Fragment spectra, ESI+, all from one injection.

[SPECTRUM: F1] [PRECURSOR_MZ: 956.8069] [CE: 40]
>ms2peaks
• 74.0973;4.1
• 85.1019;15.0 <C6H13+>
• 88.1128;11.6
• 102.1283;100.0
END
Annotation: Ion formula probably C63H106NO5+. (p = 0.69) The spectrum may be mixed. It comes off at 10.4 min.

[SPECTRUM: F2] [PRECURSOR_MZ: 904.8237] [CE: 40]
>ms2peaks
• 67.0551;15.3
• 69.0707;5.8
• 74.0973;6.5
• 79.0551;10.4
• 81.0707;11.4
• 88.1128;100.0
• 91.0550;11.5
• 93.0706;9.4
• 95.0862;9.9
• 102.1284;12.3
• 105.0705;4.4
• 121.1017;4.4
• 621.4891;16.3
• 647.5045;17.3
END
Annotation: Ion formula probably C57H108NO6+. Class: Glycerolipids. The selected precursor is its M+2 isotope peak. (p = 0.88) The spectrum may be mixed. It comes off at 10.4 min.

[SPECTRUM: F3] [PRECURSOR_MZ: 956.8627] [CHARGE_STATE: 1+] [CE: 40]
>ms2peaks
• 85.1019;12.8 <C6H13+>
• 102.1283;100.0
END
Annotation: Ion formula probably C61H114NO6+. (p = 0.88). It comes off at 10.3 min.

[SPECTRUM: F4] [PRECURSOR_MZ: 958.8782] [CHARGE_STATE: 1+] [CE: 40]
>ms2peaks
• 85.1020;10.0 <C6H13+>
• 88.1129;4.6
• 102.1284;100.0
END
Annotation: Ion formula probably C61H116NO6+. A better scan would help confirm this. (p = 0.79). It comes off at 10.5 min.

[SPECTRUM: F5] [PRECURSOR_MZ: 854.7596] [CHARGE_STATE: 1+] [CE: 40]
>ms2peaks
• 67.0551;16.8 <C5H7+>
• 69.0708;10.0 <C5H9+>
• 71.0864;95.2 <C5H11+>
• 79.0550;11.4 <C6H7+>
• 81.0707;16.3 <C6H9+>
• 85.1020;56.5 <C6H13+>
• 91.0550;17.8 <C7H7+>
• 93.0707;10.4 <C7H9+>
• 95.0863;14.7 <C7H11+>
• 131.0858;9.6 <C10H11+>
• 311.2350;9.8
• 509.4937;100.0
• 595.4747;9.4
• 609.5263;15.4 <C41H69O3+>
END
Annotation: The ion is C55H100NO5+. (p = 0.91). It comes off at 10.4 min.

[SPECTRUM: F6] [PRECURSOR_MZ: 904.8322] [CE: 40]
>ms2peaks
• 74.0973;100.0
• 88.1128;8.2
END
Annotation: Ion formula probably C57H110NO6+. (p = 0.83). It comes off at 10.5 min.

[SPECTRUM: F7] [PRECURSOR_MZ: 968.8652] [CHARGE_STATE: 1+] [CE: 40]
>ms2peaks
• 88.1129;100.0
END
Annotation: Ion formula probably C62H114NO6+. (p = 0.83). It comes off at 10.5 min.

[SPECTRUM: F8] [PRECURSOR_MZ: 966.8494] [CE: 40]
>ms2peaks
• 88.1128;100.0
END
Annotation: Ion formula probably C62H112NO6+. (p = 0.72). It comes off at 10.3 min.

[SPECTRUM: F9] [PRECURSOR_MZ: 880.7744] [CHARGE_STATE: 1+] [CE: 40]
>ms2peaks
• 67.0551;42.7 <C5H7+>
• 69.0708;78.0 <C5H9+>
• 71.0864;62.1 <C5H11+>
• 79.0550;29.2 <C6H7+>
• 81.0707;45.2 <C6H9+>
• 83.0863;51.7 <C6H11+>
• 85.1020;37.5 <C6H13+>
• 88.1128;24.0
• 91.0549;34.0 <C7H7+>
• 93.0707;22.6 <C7H9+>
• 95.0863;38.6 <C7H11+>
• 97.1019;38.3 <C7H13+>
• 535.5093;100.0
• 623.4974;28.4
END
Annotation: Ion formula probably C57H102NO5+. (p = 0.56). It comes off at 10.4 min.

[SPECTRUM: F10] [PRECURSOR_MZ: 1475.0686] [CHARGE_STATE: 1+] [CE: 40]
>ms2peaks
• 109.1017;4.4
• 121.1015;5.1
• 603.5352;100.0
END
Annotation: The ion is C81H154NO17P2+. Much of the strong signal is not assigned to this ion. It comes off at 10.4 min.

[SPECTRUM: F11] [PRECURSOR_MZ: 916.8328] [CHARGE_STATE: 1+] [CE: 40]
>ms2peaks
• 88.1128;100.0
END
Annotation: Ion formula probably C58H110NO6+. (p = 0.83). It comes off at 10.3 min.

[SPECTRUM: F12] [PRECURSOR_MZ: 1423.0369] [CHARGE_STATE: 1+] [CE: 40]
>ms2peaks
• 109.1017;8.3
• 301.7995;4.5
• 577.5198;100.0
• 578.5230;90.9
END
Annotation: The ion is C77H150NO17P2+. Much of the strong signal is not assigned to this ion. It comes off at 10.4 min.

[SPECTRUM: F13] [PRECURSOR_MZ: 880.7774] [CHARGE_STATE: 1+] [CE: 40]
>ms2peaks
• 67.0551;27.5 <C5H7+>
• 69.0708;19.2 <C5H9+>
• 71.0865;78.8 <C5H11+>
• 74.0974;21.6
• 79.0551;20.4 <C6H7+>
• 81.0708;25.3 <C6H9+>
• 85.1020;54.2 <C6H13+>
• 91.0551;21.9 <C7H7+>
• 93.0706;17.6 <C7H9+>
• 95.0863;17.6 <C7H11+>
• 102.1285;36.6
• 535.5100;100.0 <C35H67O3+>
• 597.4882;16.7
• 609.5251;28.6
END
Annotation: Ion formula probably C57H102NO5+. (p = 0.56). It comes off at 10.5 min.

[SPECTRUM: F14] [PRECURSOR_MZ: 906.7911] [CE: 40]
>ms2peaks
• 69.0708;5.4 <C5H9+>
• 71.0864;7.9 <C5H11+>
• 74.0973;11.2
• 85.1020;12.3 <C6H13+>
• 102.1284;100.0
• 561.5252;9.6
END
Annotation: Ion formula probably C59H104NO5+. (p = 0.74) The spectrum may be mixed. It comes off at 10.5 min.

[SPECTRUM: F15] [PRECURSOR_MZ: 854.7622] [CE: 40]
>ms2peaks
• 67.0551;63.6 <C5H7+>
• 69.0708;44.9 <C5H9+>
• 71.0864;20.3 <C5H11+>
• 79.0551;33.2 <C6H7+>
• 81.0708;56.6 <C6H9+>
• 83.0863;27.2 <C6H11+>
• 91.0550;41.5 <C7H7+>
• 93.0707;39.6 <C7H9+>
• 95.0863;47.0 <C7H11+>
• 105.0706;20.8 <C8H9+>
• 107.0863;17.7 <C8H11+>
• 121.1019;22.6 <C9H13+>
• 311.2589;43.5 <C19H35O3+>
• 597.4897;100.0 <C39H65O4+>
END
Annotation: Ion formula probably C55H100NO5+. The spectrum may be mixed. It comes off at 10.5 min.

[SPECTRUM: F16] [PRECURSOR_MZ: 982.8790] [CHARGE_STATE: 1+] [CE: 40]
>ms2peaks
• 85.1019;11.4 <C6H13+>
• 102.1283;100.0
END
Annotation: Ion formula probably C63H116NO6+. A better scan would help confirm this. (p = 0.89). It comes off at 10.4 min.

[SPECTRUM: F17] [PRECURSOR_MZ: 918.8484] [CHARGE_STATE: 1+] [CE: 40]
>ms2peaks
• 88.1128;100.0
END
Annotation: Ion formula probably C58H112NO6+. (p = 0.82). It comes off at 10.5 min.

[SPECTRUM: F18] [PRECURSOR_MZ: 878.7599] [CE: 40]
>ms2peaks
• 67.0551;37.6 <C5H7+>
• 69.0707;20.0 <C5H9+>
• 79.0551;28.9 <C6H7+>
• 81.0707;34.1 <C6H9+>
• 83.0863;14.2 <C6H11+>
• 88.1128;50.4
• 91.0550;31.6 <C7H7+>
• 93.0706;25.8 <C7H9+>
• 95.0863;21.1 <C7H11+>
• 105.0705;13.8 <C8H9+>
• 107.0861;11.7 <C8H11+>
• 121.1016;15.6 <C9H13+>
• 131.0858;11.0 <C10H11+>
• 621.4888;100.0
END
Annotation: The ion is C57H100NO5+. Class: Glycerolipids. (p = 0.96). It comes off at 10.4 min.

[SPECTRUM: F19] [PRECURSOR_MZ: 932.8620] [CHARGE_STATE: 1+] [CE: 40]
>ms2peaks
• 85.1020;9.4 <C6H13+>
• 88.1129;8.1
• 102.1284;100.0
END
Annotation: Ion formula probably C59H114NO6+. (p = 0.80). It comes off at 10.5 min.

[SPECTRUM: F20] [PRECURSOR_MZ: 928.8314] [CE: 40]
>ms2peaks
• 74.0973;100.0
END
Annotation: Ion formula probably C59H110NO6+. (p = 0.82). It comes off at 10.3 min.

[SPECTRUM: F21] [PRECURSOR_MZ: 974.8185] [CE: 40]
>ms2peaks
• 69.0708;33.0 <C5H9+>
• 79.0551;65.6 <C6H7+>
• 81.0707;76.3 <C6H9+>
• 91.0550;77.0 <C7H7+>
• 93.0706;63.2 <C7H9+>
• 95.0862;66.3 <C7H11+>
• 105.0705;39.1 <C8H9+>
• 107.0862;31.7 <C8H11+>
• 109.1017;27.4 <C8H13+>
• 121.1015;27.2 <C9H13+>
• 131.0859;29.3 <C10H11+>
• 144.1750;60.6
• 627.5361;27.4
• 629.5515;100.0
END
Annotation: The ion is C63H108NO6+. (p = 1.00). It comes off at 10.5 min.

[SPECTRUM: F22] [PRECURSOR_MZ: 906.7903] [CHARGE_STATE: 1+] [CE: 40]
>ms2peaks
• 67.0551;43.0 <C5H7+>
• 69.0708;100.0 <C5H9+>
• 71.0864;26.0 <C5H11+>
• 79.0550;23.8 <C6H7+>
• 81.0707;45.5 <C6H9+>
• 83.0863;62.7 <C6H11+>
• 88.1128;94.8
• 91.0550;26.7 <C7H7+>
• 93.0706;24.8 <C7H9+>
• 95.0863;32.4 <C7H11+>
• 97.1019;52.4 <C7H13+>
• 102.1285;32.6
• 561.5252;96.6
• 635.5394;23.3
END
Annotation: Ion formula probably C59H104NO5+. (p = 0.74). It comes off at 10.4 min.

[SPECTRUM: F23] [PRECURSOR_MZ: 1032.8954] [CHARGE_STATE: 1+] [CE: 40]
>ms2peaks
• 85.1020;11.5 <C6H13+>
• 102.1284;100.0
END
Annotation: Ion formula probably C67H118NO6+. (p = 0.81). It comes off at 10.4 min.

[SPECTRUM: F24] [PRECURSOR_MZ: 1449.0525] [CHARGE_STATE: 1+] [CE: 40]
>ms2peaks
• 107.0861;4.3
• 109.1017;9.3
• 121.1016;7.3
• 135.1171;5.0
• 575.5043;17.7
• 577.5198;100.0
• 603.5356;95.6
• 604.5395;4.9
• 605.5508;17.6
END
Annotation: The ion is C79H152NO17P2+. Much of the strong signal is not assigned to this ion. It comes off at 10.4 min.

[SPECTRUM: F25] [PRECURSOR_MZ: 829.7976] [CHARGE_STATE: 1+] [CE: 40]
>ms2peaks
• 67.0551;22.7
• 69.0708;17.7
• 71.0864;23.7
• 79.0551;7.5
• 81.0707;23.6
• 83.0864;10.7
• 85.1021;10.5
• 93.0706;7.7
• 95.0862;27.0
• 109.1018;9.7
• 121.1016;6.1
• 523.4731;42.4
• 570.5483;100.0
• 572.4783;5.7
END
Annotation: Fragments with one fitting formula: 121.1016 C9H13+, 109.1018 C8H13+, 95.0862 C7H11+, 93.0706 C7H9+, 85.1021 C6H13+, 83.0864 C6H11+, 81.0707 C6H9+, 79.0551 C6H7+, 71.0864 C5H11+, 69.0708 C5H9+, 67.0551 C5H7+. It comes off at 10.4 min.

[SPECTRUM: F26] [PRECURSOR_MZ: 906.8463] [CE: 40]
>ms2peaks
• 67.0551;20.5 <C5H7+>
• 69.0708;58.1 <C5H9+>
• 71.0864;17.4 <C5H11+>
• 79.0551;11.4 <C6H7+>
• 81.0707;22.4 <C6H9+>
• 83.0863;40.5 <C6H11+>
• 85.1020;21.0 <C6H13+>
• 91.0550;13.5 <C7H7+>
• 95.0863;16.3 <C7H11+>
• 97.1018;31.5 <C7H13+>
• 102.1283;100.0
• 111.1174;11.6 <C8H15+>
• 561.5252;65.3
• 635.5414;15.5
END
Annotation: Ion formula probably C57H112NO6+. (p = 0.56) The spectrum may be mixed. It comes off at 10.5 min.

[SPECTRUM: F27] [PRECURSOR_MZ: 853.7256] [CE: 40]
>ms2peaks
• 67.0552;17.1 <C5H7+>
• 69.0708;18.0 <C5H9+>
• 71.0865;10.5 <C5H11+>
• 74.0973;22.9
• 81.0708;17.3 <C6H9+>
• 83.0864;12.7 <C6H11+>
• 93.0705;5.8 <C7H9+>
• 95.0863;18.1 <C7H11+>
• 97.1019;7.6 <C7H13+>
• 109.1021;7.8 <C8H13+>
• 121.1016;6.8 <C9H13+>
• 571.4709;10.5
• 597.4854;5.3
• 853.7271;100.0 <C53H98NaO6+ precursor>
END
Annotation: Ion formula probably C53H98NaO6+. Class: Glycerolipids. (p = 0.88). It comes off at 10.5 min.

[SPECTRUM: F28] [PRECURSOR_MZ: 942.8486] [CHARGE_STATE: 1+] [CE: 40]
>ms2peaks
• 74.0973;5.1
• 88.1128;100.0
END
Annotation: Ion formula probably C60H112NO6+. (p = 0.80). It comes off at 10.5 min.

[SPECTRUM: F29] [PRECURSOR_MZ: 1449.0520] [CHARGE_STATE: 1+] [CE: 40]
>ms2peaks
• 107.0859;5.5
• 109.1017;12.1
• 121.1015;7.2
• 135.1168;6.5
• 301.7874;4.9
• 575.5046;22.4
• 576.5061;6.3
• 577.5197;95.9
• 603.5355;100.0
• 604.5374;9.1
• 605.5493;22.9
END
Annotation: The ion is C79H152NO17P2+. Much of the strong signal is not assigned to this ion. It comes off at 10.4 min.

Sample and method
Organism: Homo sapiens
Instrument: Thermo Q Exactive HF hybrid Orbitrap
Study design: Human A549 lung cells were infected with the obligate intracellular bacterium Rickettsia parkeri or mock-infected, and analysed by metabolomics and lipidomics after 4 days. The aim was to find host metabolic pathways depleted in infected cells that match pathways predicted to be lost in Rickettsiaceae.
Treatment: mock infection (DMEM only)
Material: A549 cells
Strain: A549
Time: 4 days
Data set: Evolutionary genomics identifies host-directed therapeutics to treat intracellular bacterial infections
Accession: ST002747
